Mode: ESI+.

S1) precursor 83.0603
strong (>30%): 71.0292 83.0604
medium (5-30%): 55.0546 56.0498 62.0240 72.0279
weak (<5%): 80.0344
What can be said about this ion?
Likely formula C4H6N2 ([M+H]+, ion C4H7N2+). Observed at 0.9 min.

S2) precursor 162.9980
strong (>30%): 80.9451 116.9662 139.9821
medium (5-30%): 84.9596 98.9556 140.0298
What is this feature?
Reads as inorganic or metal-containing ion. Confidence 0.80. Observed at 1.2 min.

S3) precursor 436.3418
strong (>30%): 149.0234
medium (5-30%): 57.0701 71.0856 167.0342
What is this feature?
Likely formula C26H42O4 ([M+NH4]+, ion C26H46NO4+). Likely class: Benzene and substituted derivatives. Confidence 0.92. Observed at 1.2 min.
Fragment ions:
  57.0701: C4H9+
  71.0856: C5H11+
  149.0234: C8H5O3+
  167.0342: C8H7O4+
Chance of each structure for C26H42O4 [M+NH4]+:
  Dinonyl phthalate, CCCCCCCCCOC(=O)c1ccccc1C(=O)OCCCCCCCCC, p=0.11
  Octyl decyl phthalate, CCCCCCCCCCOC(=O)c1ccccc1C(=O)OCCCCCCCC, p=0.05
  1-O-heptyl 2-O-undecyl benzene-1,2-dicarboxylate, CCCCCCCCCCCOC(=O)c1ccccc1C(=O)OCCCCCCC, p=0.04
  bis(2-ethylheptyl) benzene-1,2-dicarboxylate, CCCCCC(CC)COC(=O)c1ccccc1C(=O)OCC(CC)CCCCC, p=0.03
  none of these, p=0.77

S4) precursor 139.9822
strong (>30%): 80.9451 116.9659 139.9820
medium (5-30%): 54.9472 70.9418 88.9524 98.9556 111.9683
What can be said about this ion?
Reads as inorganic or metal-containing ion. Confidence 0.80. Observed at 1.0 min.

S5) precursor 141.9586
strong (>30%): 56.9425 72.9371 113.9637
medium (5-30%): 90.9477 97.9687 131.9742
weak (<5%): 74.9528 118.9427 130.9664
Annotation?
Reads as inorganic or metal-containing ion. Confidence 0.80. Observed at 1.0 min.

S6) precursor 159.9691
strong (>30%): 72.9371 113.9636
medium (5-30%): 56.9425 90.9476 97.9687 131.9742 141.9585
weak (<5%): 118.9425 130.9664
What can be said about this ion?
Reads as inorganic or metal-containing ion. Confidence 0.80. Observed at 1.2 min.

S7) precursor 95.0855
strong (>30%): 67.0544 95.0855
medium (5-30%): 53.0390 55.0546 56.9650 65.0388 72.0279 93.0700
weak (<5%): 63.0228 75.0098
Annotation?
Best ion formula, uncertain: C7H11+. Confidence 0.90. Observed at 0.9 min.
Fragment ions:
  53.0390: C4H5+ loss of C3H6
  55.0546: C4H7+ loss of C3H4
  65.0388: C5H5+ loss of C2H6
  67.0544: C5H7+ loss of C2H4
  95.0855: precursor

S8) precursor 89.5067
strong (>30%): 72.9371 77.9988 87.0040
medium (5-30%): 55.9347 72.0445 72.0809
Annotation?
Unassigned. Observed at 1.0 min.

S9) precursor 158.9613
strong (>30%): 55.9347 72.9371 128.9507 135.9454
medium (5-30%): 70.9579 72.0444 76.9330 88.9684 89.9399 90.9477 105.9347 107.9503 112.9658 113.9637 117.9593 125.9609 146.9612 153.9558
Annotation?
Reads as inorganic or metal-containing ion. Confidence 0.80. Observed at 1.0 min.

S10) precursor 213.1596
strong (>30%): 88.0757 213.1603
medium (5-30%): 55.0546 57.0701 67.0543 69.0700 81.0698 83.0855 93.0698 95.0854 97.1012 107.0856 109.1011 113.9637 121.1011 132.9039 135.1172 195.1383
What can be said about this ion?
Best ion formula, uncertain: C11H21N2O2+. Confidence 0.80. Observed at 1.1 min.
Fragment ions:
  55.0546: C4H7+
  57.0701: C4H9+
  67.0543: C5H7+
  69.0700: C5H9+
  81.0698: C6H9+
  83.0855: C6H11+
  88.0757: C4H10NO+
  93.0698: C7H9+
  95.0854: C7H11+
  97.1012: C7H13+
  107.0856: C8H11+
  109.1011: C8H13+
  121.1011: C9H13+ loss of C2H8N2O2
  135.1172: C10H15+ loss of CH6N2O2
  213.1603: precursor

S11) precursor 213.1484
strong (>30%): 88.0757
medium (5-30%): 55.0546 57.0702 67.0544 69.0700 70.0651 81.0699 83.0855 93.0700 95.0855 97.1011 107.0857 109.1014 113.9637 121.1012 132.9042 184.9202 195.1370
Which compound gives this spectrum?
The ion is C12H21O3+. Confidence 1.00. Observed at 1.2 min.
Fragment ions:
  55.0546: C4H7+
  57.0702: C4H9+
  67.0544: C5H7+
  69.0700: C5H9+
  81.0699: C6H9+
  83.0855: C6H11+
  93.0700: C7H9+
  95.0855: C7H11+
  97.1011: C7H13+
  107.0857: C8H11+
  109.1014: C8H13+
  121.1012: C9H13+ loss of C3H8O3
  195.1370: C12H19O2+ loss of H2O

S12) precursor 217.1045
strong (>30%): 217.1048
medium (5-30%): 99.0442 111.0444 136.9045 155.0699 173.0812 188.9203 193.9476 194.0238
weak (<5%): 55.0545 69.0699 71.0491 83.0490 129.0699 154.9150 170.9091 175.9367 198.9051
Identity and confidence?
Best ion formula, uncertain: C8H18NaO5+. This scan alone may not settle the call. Observed at 1.2 min.

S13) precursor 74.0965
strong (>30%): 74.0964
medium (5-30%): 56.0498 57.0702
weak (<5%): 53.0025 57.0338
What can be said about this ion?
The ion is C4H12N+. Likely class: Organonitrogen compounds. Confidence 1.00. Observed at 1.2 min.
Fragment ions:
  57.0702: C4H9+ loss of NH3
  74.0964: precursor

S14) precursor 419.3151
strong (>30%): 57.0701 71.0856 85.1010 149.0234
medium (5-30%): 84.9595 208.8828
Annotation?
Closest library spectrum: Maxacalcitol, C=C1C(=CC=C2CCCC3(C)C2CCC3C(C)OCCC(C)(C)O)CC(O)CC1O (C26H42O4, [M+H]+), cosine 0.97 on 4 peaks; too weak to name it. Formula candidates: C26H43O4+, score 0.88. If right, neutral C26H42O4, [M+H]+. If C26H43O4+: fragments: 149.0234 C8H5O3+, 85.1010 C6H13+, 71.0856 C5H11+, 57.0701 C4H9+. Observed at 1.1 min.

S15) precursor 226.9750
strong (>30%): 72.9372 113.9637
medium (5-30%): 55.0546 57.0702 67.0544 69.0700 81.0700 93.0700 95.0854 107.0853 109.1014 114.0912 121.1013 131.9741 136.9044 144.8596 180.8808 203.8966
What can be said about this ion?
No annotation. Observed at 1.1 min.

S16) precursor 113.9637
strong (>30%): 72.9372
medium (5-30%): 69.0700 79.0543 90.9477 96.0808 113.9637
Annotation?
Reads as iron adduct ion (FeC2H4NO+). Confidence 0.97. Observed at 1.0 min.

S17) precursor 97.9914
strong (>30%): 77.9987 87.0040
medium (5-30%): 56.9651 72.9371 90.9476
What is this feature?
Reads as magnesium adduct ion (MgC2H4NS+). Confidence 0.91. Observed at 1.2 min.

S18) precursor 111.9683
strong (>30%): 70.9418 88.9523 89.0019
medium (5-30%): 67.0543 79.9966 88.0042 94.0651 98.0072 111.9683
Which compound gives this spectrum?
No annotation. Observed at 1.2 min.

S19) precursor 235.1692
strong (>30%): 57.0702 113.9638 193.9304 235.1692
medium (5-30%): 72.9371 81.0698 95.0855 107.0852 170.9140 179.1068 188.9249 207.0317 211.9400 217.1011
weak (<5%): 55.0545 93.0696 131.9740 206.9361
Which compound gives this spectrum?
Likely formula C15H22O2 ([M+H]+, ion C15H23O2+). Observed at 1.2 min.

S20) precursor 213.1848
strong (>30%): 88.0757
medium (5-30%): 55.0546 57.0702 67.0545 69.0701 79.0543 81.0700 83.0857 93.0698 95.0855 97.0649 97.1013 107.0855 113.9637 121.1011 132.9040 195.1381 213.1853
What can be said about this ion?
The ion is C13H25O2+. Confidence 0.99. Observed at 1.2 min.
Fragment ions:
  55.0546: C4H7+
  57.0702: C4H9+
  67.0545: C5H7+
  69.0701: C5H9+
  79.0543: C6H7+
  81.0700: C6H9+
  83.0857: C6H11+
  93.0698: C7H9+
  95.0855: C7H11+
  97.0649: C6H9O+
  97.1013: C7H13+
  107.0855: C8H11+
  213.1853: precursor

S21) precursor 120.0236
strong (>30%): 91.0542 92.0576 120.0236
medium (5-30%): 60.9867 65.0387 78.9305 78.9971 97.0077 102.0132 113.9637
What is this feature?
Neutral losses: H2O to 102.0132. Observed at 1.1 min.

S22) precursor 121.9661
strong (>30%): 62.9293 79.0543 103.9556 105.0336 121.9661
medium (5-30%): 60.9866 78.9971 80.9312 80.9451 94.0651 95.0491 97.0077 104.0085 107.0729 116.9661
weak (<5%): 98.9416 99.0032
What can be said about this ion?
Neutral losses: H2O to 103.9556. Observed at 1.2 min.

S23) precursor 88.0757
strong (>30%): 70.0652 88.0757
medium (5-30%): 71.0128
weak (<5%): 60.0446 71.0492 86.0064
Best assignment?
The ion is C4H10NO+. This scan alone may not settle the call. Confidence 0.98. Observed at 1.1 min.
Fragment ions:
  60.0446: C2H6NO+ loss of C2H4
  70.0652: C4H8N+ loss of H2O
  71.0492: C4H7O+ loss of NH3
  88.0757: precursor

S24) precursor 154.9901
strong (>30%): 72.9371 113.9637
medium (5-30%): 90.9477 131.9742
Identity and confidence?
Reads as inorganic or metal-containing ion. Confidence 0.80. Observed at 1.0 min.

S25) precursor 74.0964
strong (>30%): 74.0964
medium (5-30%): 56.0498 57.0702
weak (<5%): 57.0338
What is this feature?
The ion is C4H12N+. Likely class: Organonitrogen compounds. Confidence 1.00. Observed at 1.0 min.
Fragment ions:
  57.0702: C4H9+ loss of NH3
  74.0964: precursor

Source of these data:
Instrument: Q Exactive
Study design: Mouse oesophagus tissue extracts from a Chagas disease model, comparing infected and uninfected animals collected at 12 and 89 days.
Method: Q Exactive, positive mode, ddMS2
Run type: blank
Dataset: Mice GIMap Oesophagus Positive
